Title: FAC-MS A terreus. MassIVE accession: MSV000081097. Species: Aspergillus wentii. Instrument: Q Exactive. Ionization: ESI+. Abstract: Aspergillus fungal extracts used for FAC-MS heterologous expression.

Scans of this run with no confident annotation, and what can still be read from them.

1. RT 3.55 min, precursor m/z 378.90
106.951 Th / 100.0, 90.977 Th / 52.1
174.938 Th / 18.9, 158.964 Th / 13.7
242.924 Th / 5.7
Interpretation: Reads as inorganic or metal-containing ion. Confidence 0.80.

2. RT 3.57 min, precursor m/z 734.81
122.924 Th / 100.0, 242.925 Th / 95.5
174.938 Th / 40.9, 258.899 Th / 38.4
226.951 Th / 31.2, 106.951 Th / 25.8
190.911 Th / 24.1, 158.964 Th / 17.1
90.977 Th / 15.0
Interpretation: Probably not a sample metabolite as such: salt cluster ion, C7H14O21P2Na7K2+. Confidence 0.69.

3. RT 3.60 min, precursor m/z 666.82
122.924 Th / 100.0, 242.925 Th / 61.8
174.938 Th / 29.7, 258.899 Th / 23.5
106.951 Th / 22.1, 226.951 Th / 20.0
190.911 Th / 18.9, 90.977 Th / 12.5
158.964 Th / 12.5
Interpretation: Reads as inorganic or metal-containing ion. Confidence 0.80.

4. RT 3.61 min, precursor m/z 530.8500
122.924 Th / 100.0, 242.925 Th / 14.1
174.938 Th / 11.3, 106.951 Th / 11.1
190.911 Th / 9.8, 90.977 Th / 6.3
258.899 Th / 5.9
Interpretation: Reads as inorganic or metal-containing ion. Confidence 0.80.

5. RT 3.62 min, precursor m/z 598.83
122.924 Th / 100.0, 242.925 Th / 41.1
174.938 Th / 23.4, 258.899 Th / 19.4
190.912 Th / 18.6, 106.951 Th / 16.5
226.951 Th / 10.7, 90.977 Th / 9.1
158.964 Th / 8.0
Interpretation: Reads as inorganic or metal-containing ion. Confidence 0.80.

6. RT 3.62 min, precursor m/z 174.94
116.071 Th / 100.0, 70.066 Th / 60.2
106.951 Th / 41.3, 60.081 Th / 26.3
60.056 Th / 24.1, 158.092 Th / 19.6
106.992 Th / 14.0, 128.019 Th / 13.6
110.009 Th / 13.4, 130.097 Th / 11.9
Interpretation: Formula: undetermined. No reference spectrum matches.

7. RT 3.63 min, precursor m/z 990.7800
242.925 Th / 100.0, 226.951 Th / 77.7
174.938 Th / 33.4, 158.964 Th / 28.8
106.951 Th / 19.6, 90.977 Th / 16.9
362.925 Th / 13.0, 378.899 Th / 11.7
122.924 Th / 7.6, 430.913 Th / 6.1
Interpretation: Probably not a sample metabolite as such: salt cluster ion, C11H18O29P2Na12K+. Confidence 0.63.

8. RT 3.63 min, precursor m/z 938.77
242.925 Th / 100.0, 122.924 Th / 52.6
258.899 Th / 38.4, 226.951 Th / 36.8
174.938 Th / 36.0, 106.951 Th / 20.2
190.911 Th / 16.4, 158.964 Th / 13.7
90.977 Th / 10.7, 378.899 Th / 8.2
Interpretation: Probably not a sample metabolite as such: salt cluster ion, C13H13O26Na12K2+. Confidence 0.73.

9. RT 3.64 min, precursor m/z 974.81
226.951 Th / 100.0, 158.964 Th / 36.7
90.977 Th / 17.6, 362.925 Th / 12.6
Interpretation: Probably not a sample metabolite as such: salt cluster ion, C14H10O24F6Na13+. Confidence 0.88.

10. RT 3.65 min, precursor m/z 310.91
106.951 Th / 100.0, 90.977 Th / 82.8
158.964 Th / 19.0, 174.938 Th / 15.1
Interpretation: Reads as inorganic or metal-containing ion. Confidence 0.80.

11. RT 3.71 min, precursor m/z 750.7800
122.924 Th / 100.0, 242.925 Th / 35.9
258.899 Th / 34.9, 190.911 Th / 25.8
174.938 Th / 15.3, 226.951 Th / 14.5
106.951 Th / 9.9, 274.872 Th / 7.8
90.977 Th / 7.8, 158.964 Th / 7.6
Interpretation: Probably not a sample metabolite as such: salt cluster ion, C8H12O18Cl2Na9K2+. Confidence 0.53.

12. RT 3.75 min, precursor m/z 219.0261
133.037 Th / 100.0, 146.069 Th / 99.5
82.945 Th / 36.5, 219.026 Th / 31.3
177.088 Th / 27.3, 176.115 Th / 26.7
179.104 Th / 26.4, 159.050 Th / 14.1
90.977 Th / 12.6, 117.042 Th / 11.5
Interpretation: Formula: undetermined. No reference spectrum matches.

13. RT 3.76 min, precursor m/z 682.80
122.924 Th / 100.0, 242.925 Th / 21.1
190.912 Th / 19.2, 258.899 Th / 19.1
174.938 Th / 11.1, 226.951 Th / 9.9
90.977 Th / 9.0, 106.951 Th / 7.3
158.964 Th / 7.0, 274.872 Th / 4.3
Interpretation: Reads as inorganic or metal-containing ion. Confidence 0.80.

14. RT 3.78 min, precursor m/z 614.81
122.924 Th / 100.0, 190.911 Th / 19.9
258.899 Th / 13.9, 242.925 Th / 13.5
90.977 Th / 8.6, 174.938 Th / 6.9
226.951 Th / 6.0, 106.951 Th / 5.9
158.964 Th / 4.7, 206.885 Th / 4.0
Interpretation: Reads as inorganic or metal-containing ion. Confidence 0.80.

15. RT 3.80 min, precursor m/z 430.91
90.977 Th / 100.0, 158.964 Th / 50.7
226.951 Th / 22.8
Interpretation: Reads as inorganic or metal-containing ion. Confidence 0.80.

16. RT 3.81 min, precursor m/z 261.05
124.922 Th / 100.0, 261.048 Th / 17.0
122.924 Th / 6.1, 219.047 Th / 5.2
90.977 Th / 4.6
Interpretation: Reads as inorganic or metal-containing ion. Confidence 0.80.

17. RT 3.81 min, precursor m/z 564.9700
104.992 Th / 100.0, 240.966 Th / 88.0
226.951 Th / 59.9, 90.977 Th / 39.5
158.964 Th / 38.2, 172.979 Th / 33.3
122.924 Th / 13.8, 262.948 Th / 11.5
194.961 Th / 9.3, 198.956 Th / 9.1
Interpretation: Reads as inorganic or metal-containing ion. Confidence 0.80.

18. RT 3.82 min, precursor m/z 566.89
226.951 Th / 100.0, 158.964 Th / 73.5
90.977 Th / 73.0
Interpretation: Reads as inorganic or metal-containing ion. Confidence 0.80.

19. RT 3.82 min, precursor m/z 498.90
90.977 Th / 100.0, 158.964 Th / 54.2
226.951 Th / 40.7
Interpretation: Reads as inorganic or metal-containing ion. Confidence 0.80.

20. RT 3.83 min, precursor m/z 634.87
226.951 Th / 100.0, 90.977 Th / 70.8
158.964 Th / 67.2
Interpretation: Reads as inorganic or metal-containing ion. Confidence 0.80.

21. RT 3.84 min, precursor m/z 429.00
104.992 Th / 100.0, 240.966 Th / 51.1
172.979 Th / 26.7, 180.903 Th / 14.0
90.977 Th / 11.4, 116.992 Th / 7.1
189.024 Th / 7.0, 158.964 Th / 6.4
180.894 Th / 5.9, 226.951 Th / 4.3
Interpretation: Reads as inorganic or metal-containing ion. Confidence 0.80.

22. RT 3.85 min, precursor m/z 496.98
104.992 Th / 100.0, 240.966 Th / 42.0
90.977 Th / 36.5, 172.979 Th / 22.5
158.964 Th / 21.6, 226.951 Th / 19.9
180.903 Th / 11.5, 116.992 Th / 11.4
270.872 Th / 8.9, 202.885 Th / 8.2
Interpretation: Reads as inorganic or metal-containing ion. Confidence 0.80.

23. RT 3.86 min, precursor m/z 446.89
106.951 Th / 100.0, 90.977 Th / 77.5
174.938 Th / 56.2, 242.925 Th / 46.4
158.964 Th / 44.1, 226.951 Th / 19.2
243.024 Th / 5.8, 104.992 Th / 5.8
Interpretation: Reads as inorganic or metal-containing ion. Confidence 0.80.

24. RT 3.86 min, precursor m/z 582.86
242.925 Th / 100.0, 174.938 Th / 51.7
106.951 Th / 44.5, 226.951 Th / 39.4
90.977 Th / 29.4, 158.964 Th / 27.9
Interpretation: Reads as inorganic or metal-containing ion. Confidence 0.80.

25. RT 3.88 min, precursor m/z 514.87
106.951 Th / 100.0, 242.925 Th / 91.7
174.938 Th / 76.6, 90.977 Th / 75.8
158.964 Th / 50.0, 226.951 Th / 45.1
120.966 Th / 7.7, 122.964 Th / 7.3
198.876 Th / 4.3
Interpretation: Reads as inorganic or metal-containing ion. Confidence 0.80.

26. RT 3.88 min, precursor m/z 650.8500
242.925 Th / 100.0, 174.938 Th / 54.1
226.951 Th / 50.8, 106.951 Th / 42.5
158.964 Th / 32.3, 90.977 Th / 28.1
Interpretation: Reads as inorganic or metal-containing ion. Confidence 0.80.

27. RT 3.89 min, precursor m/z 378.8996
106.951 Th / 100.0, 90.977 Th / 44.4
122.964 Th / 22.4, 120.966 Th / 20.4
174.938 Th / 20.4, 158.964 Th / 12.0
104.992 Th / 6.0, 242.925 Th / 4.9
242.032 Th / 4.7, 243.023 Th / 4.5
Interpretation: Reads as inorganic or metal-containing ion. Confidence 0.80.

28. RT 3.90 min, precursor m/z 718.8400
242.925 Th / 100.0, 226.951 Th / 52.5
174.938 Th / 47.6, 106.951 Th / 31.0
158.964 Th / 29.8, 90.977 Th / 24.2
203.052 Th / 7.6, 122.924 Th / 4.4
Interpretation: Probably not a sample metabolite as such: salt cluster ion, C10H10O20Na10K+. Confidence 0.83.

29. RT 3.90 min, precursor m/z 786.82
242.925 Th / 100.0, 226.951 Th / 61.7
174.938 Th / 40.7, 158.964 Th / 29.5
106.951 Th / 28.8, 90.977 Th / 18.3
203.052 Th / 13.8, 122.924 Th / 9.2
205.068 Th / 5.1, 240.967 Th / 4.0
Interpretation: Probably not a sample metabolite as such: salt cluster ion, C11H7O18F6Na9K+. Confidence 0.91.

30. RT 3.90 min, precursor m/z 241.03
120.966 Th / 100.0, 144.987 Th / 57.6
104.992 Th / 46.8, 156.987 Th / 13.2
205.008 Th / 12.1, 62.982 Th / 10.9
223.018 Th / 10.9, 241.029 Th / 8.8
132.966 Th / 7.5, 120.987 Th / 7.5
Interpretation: Formula: undetermined. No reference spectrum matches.

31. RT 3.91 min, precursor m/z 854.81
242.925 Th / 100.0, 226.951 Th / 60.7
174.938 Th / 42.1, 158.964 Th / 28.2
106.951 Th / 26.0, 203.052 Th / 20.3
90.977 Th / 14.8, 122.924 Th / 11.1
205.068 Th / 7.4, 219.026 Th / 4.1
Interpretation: Probably not a sample metabolite as such: salt cluster ion, C12H12O24Na12K+. Confidence 0.93.

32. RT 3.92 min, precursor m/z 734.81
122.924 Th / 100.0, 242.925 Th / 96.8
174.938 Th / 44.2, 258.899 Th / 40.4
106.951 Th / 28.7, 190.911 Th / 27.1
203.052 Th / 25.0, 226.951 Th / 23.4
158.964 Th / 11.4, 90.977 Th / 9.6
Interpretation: Probably not a sample metabolite as such: salt cluster ion, C7H14O21P2Na7K2+. Confidence 0.69.

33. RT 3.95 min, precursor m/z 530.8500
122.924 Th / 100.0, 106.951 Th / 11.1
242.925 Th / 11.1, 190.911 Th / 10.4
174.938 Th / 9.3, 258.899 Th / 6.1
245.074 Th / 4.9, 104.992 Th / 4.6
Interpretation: Reads as inorganic or metal-containing ion. Confidence 0.80.

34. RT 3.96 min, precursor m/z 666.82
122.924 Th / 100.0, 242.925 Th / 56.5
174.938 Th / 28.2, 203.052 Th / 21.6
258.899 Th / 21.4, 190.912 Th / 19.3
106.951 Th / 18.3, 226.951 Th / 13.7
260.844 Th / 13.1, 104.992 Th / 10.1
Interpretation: Reads as inorganic or metal-containing ion. Confidence 0.80.
